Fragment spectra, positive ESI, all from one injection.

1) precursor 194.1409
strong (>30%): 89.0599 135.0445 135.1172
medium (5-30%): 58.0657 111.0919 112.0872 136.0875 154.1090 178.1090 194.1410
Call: Tentative composition C9H16N5+. This ion alone may not settle the call. It comes off at 7.3 min.
Peak assignments: 58.0657 C3H8N+; 111.0919 C6H11N2+; 112.0872 C5H10N3+; 136.0875 C7H10N3+; 154.1090 C6H12N5+; 178.1090 C8H12N5+; 194.1410 C9H16N5+ (precursor)

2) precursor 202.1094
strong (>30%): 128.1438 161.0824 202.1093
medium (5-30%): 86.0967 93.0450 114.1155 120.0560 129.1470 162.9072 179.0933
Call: Composition C10H12N5+; not identified further. Much of the strong signal is not assigned to this ion. It comes off at 7.3 min.

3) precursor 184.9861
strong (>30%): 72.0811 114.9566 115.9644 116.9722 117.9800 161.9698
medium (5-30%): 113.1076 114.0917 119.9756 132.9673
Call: Formula: undetermined. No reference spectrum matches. It comes off at 7.4 min.

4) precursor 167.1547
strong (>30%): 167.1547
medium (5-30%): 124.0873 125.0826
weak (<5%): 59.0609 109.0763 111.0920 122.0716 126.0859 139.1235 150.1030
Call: Tentative composition C10H19N2+. May be an in-source fragment. It comes off at 7.4 min.

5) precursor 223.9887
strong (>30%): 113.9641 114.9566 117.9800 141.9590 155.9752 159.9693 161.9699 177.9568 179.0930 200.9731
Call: Reads as inorganic or metal-containing ion. It comes off at 7.4 min.

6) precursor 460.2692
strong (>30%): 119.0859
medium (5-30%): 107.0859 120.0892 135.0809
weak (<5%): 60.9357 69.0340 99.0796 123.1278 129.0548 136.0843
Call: Tentative composition C26H38NO6+. This scan alone may not settle the call. It comes off at 7.5 min.
Peak assignments: 107.0859 C8H11+; 119.0859 C9H11+; 135.0809 C9H11O+

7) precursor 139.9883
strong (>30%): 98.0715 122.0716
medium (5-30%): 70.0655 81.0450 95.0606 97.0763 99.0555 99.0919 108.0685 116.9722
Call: Formula: undetermined. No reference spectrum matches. It comes off at 7.5 min.

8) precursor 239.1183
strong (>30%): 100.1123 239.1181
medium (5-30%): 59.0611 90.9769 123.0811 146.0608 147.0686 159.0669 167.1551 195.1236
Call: Tentative composition C15H15N2O+. This scan alone may not settle the call. It comes off at 7.6 min.

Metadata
Organism or sample type: Homo sapiens
Instrument: Q Exactive
Material: serum
Dataset: U19 T1000 Serum Untargeted Metabolomics
